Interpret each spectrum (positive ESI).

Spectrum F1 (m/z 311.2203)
- tall (above 25% of base peak): 293.2108 [C18H29O3+]
- medium (5-25%): 294.2144, 247.9039, 99.0805 [C6H11O+], 81.0700 [C6H9+], 71.0859 [C5H11+]
- short (below 5%): 265.9137, 156.0768, 156.0112, 125.0957 [C8H13O+], 97.1012, 95.0855 [C7H11+], 83.0855, 69.0702
Call: C18H31O4+; most likely C18H30O4 as [M+H]+. No structure assigned. (p = 0.75). RT 5.9 min.

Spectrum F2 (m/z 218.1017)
- tall (above 25% of base peak): 158.0813 [C7H12NO3+], 153.9368, 135.9262, 87.0441 [C4H7O2+], 86.0600 [C4H8NO+], 82.9450, 73.0286 [C3H5O2+]
- medium (5-25%): 176.9524, 172.0972 [C8H14NO3+], 171.9482, 90.9764, 88.0475, 80.9478
- short (below 5%): 61.0217
Call: C9H16NO5+; most likely C9H15NO5 as [M+H]+. No structure assigned. (p = 0.79). RT 8.1 min.

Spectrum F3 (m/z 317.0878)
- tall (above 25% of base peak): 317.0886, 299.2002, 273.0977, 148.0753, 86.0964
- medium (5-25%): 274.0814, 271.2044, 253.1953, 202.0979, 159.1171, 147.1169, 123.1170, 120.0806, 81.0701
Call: Tentative composition C14H13N4O5+. This spectrum alone may not be enough to confirm it. RT 2.9 min.

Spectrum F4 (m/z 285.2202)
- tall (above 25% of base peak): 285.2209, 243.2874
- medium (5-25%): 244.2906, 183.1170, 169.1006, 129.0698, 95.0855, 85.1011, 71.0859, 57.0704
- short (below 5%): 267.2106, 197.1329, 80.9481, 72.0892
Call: Small ions: 169.1006 C13H13+, 129.0698 C10H9+, 95.0855 C7H11+, 85.1011 C6H13+, 71.0859 C5H11+, 57.0704 C4H9+. Formula: undetermined. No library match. RT 6.4 min.

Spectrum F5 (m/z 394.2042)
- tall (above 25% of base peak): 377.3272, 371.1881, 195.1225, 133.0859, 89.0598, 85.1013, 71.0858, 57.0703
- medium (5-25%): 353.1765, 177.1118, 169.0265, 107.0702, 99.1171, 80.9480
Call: Small ions: 107.0702 C4H11O3+, 99.1171 C7H15+, 89.0598 C4H9O2+, 85.1013 C6H13+, 71.0858 C5H11+, 57.0703 C4H9+. Commonly read as 89.0598 (polyethylene glycol unit), though other structures fit. Formula: undetermined. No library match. RT 7.1 min.

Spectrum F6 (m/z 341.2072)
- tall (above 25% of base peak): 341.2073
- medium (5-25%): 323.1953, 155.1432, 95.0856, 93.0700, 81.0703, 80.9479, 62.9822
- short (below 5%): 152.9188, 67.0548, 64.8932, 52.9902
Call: Tentative composition C20H30NaO3+. Another ion of the same compound would help confirm this. RT 6.3 min.

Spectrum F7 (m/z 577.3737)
- tall (above 25% of base peak): 401.3409 [C27H45O2+], 383.3308 [C27H43O+], 141.0181 [C6H5O4+], 109.0647 [C7H9O+], 97.0647 [C6H9O+]
- medium (5-25%): 327.3845, 257.1895 [C18H25O+], 159.0287 [C6H7O5+], 157.1012 [C12H13+], 121.1011 [C9H13+], 111.1171 [C8H15+], 95.0858 [C7H11+], 93.0696 [C7H9+], 81.0703 [C6H9+]
Call: C33H53O8+; most likely C33H52O8 as [M+H]+. No structure assigned. Class: Steroids and steroid derivatives. (p = 0.88). RT 6.2 min.
Candidates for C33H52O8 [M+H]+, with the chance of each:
- 5% CC(C)CCCC(C)C1C(OC2OC(C(=O)O)C(O)C(O)C2O)CC2C3CCC4=CC(=O)CCC4(C)C3CCC21C (in silico)
- 3% CC(CCCC(C)C1CCC2C3CCC4=CC(=O)CCC4(C)C3CCC12C)COC1OC(C(=O)O)C(O)C(O)C1O (in silico)
- 3% CC(C)CCC(OC1OC(C(=O)O)C(O)C(O)C1O)C(C)C1CCC2C3CCC4=CC(=O)CCC4(C)C3CCC12C (in silico)
- 89% none of these

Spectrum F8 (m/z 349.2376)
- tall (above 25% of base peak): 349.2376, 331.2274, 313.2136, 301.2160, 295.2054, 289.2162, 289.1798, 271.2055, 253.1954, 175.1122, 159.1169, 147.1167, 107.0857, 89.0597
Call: Precursor loses H2O to 331.2274, 3 H2O to 295.2054, C2H4O2 to 289.2162. Small ions: 159.1169 C12H15+, 147.1167 C11H15+, 107.0857 C8H11+, 89.0597 C4H9O2+. Commonly read as 89.0597 (polyethylene glycol unit), though other structures fit. Formula: undetermined. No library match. RT 3.2 min.

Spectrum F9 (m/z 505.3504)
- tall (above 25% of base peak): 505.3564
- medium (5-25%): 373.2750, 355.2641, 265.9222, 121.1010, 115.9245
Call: Small ions: 121.1010 C9H13+. Formula candidates: C30H49O6+ (score 0.20, explains 69%). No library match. RT 4.9 min.

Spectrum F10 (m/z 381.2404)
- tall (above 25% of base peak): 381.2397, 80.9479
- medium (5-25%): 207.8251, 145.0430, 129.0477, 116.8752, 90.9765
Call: Tentative composition C18H38O6P+. Another ion of the same compound would help confirm this. RT 7.3 min.

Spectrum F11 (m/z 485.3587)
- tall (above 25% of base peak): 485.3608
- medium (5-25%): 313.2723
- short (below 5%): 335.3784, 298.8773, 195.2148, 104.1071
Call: Small ions: 104.1071 C5H14NO+. Commonly read as 104.1071 (choline), though other structures fit. Formula candidates: C26H49N2O6+ (score 0.11, explains 56%). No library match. RT 6.4 min.

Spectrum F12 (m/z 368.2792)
- tall (above 25% of base peak): 351.2313, 309.1839, 269.1902 [C19H25O+], 227.1435, 209.1319, 159.1171 [C12H15+], 157.1015 [C12H13+], 95.0855 [C7H11+], 81.0701 [C6H9+]
- medium (5-25%): 333.2171, 287.1991 [C19H27O2+], 173.0960 [C12H13O+], 121.1013 [C9H13+], 93.0699 [C7H9+]
Call: Tentative composition C21H38NO4+. (p = 0.84). RT 4.1 min.
Candidates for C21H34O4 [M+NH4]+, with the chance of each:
- 10% Tetrahydrocorticosterone, CC12CC(O)C3C(CCC4CC(O)CCC43C)C1CCC2C(=O)CO
- 4% Tetrahydrodeoxycortisol, CC12CCC(O)CC1CCC1C2CCC2(C)C1CCC2(O)C(=O)CO
- 86% none of these

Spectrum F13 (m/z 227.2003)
- tall (above 25% of base peak): 191.1796 [C14H23+], 163.9646, 163.9406, 162.0077, 135.1170, 121.1011 [C9H13+], 119.9752, 95.0854 [C7H11+], 90.9766, 84.9598, 83.0857 [C6H11+], 69.0701 [C5H9+], 57.0703 [C4H9+], 55.0546 [C4H7+]
Call: The ion is C14H27O2+. (p = 1.00). RT 6.9 min.

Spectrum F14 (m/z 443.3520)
- tall (above 25% of base peak): 184.8886, 165.0910 [C10H13O2+], 90.9765
- medium (5-25%): 443.3494 [C29H47O3+ precursor], 382.2295, 286.6963, 276.0861, 205.1220 [C13H17O2+], 177.0911 [C11H13O2+], 166.0937, 158.9639, 84.8788, 81.0700 [C6H9+], 80.9481
Call: Tentative composition C29H47O3+. (p = 0.78). RT 8.3 min.
Candidates, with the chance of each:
- 29% 13'-carboxy-alpha-tocopherol, Cc1c(C)c2c(c(C)c1O)CCC(C)(CCCC(C)CCCC(C)CCCC(C)C(=O)O)O2 as [M+H-H2O]+
- 4% CC(C)=CCCC(C)=CCCC(C)=CCCC(C)(O)CCc1c(C)c(O)c(C)c(C)c1O as [M+H]+
- 67% none of these

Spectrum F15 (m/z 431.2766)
- tall (above 25% of base peak): 431.2752 [C24H40NaO5+ precursor], 413.3054
- medium (5-25%): 414.3081, 227.1798 [C17H23+], 213.1640 [C16H21+], 199.1485 [C15H19+], 159.1167 [C12H15+], 147.1171 [C11H15+], 145.1011 [C11H13+], 133.1012 [C10H13+], 119.0857 [C9H11+], 107.0857 [C8H11+], 95.0856 [C7H11+], 81.0701 [C6H9+]
Call: C24H40NaO5+; most likely C24H40O5 as [M+Na]+. No structure assigned. (p = 0.85). RT 4.4 min.
Candidates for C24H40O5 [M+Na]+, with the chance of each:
- 23% cholic acid, CC(CCC(=O)O)C1CCC2C3C(O)CC4CC(O)CCC4(C)C3CC(O)C12C
- 5% CC(C(=O)OCCO)C1CCC2C3C(O)CC4CC(O)CCC4(C)C3CCC12C
- 4% 3alpha,11beta,12beta-Trihydroxy-5beta-cholan-24-oic Acid, CC(CCC(=O)O)C1CCC2C3CCC4CC(O)CCC4(C)C3C(O)C(O)C12C
- 4% 6a,12a-Dihydroxylithocholic acid, CC(CCC(=O)O)C1CCC2C3CC(O)C4CC(O)CCC4(C)C3CC(O)C12C
- 3% 1,3,12-Trihydroxycholan-24-oic acid, CC(CCC(=O)O)C1CCC2C3CCC4CC(O)CC(O)C4(C)C3CC(O)C12C
- 61% none of these

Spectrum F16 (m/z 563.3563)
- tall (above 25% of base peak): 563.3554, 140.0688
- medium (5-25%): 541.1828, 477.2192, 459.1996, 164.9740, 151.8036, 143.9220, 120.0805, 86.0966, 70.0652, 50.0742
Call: Small ions: 120.0805 C8H10N+, 86.0966 C5H12N+, 70.0652 C4H8N+. Commonly read as 120.0805 (phenylalanine immonium), 86.0966 (leucine or isoleucine immonium), though other structures fit. Formula: undetermined. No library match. RT 3.7 min.

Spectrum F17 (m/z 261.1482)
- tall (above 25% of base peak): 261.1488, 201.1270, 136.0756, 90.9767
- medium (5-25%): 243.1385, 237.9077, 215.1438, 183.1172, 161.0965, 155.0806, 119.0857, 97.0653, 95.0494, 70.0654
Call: Precursor loses H2O to 243.1385, CH2O2 to 215.1438, C2H4O2 to 201.1270. Small ions: 119.0857 C9H11+, 97.0653 C6H9O+, 95.0494 C6H7O+, 70.0654 C4H8N+. Commonly read as 70.0654 (proline immonium), though other structures fit. Formula: undetermined. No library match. RT 5.3 min.

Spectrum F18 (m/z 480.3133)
- tall (above 25% of base peak): 444.2917 [C27H42NO2S+], 398.3054 [C26H40NO2+], 380.2957 [C26H38NO+], 337.2508 [C24H33O+], 108.0477 [C3H10NOS+]
- medium (5-25%): 443.2849, 338.2603, 319.2429 [C24H31+], 204.0053, 145.1014 [C11H13+], 140.0680, 126.0917 [C7H12NO+], 98.0601 [C5H8NO+], 95.0854 [C7H11+]
Call: Tentative composition C27H46NO4S+. (p = 0.69). RT 4.0 min.
Candidates, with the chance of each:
- 11% CC(CCC(=O)NCCS(C)=O)C1CCC2C3C=CC4CC(O)CCC4(C)C3CC(O)C12C as [M+H]+ (in silico)
- 5% CC(CCC(=O)NCCS(C)=O)C1CCC2C3C(O)CC4CC(O)CCC4(C)C3CC(O)C12C as [M+H-H2O]+
- 4% CC(CCC(=O)NCCS(C)=O)C1CCC2C3C(O)CC4CC(=O)CCC4(C)C3CCC12C as [M+H]+ (in silico)
- 80% none of these

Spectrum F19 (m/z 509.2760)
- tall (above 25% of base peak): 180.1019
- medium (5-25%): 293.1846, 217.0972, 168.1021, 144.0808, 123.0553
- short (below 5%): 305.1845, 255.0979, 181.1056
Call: Small ions: 144.0808 C10H10N+. Formula candidates: C28H37N4O5+ (score 0.14, explains 87%). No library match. RT 3.9 min.

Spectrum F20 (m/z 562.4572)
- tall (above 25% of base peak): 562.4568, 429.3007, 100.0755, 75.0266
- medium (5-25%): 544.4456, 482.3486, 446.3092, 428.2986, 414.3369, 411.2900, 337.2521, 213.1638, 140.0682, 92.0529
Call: C33H60N3O4+; most likely C33H59N3O4 as [M+H]+. No structure assigned. RT 4.6 min.

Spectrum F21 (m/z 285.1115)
- tall (above 25% of base peak): 285.1115 [C17H17O4+ precursor], 181.0493 [C9H9O4+], 131.0489 [C9H7O+]
- medium (5-25%): 244.1409
- short (below 5%): 201.8074, 187.1274, 105.9877, 80.9480
Call: C17H17O4+; most likely C17H16O4 as [M+H]+. No structure assigned. (p = 0.70). RT 5.8 min.
Candidates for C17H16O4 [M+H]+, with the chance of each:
- 14% Flavokawain b, COc1cc(O)c(C(=O)C=Cc2ccccc2)c(OC)c1
- 6% Alpinetin Methyl Ether, COc1cc(OC)c2c(c1)OC(c1ccccc1)CC2=O
- 4% 2',4'-dihydroxy-3'-methyl-6'-methoxychalcone, COc1cc(O)c(C)c(O)c1C(=O)C=Cc1ccccc1
- 76% none of these

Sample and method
Organism or sample type: Mus musculus
Instrument: Q Exactive
Study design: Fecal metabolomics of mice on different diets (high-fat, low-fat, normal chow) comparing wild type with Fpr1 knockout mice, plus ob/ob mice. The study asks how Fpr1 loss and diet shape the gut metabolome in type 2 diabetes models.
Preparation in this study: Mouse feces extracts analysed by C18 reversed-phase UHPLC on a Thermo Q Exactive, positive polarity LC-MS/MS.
Genotype: Fpr1 knockout
Material: feces
Medium: high-fat diet
Title: SEED - Fpr1
MassIVE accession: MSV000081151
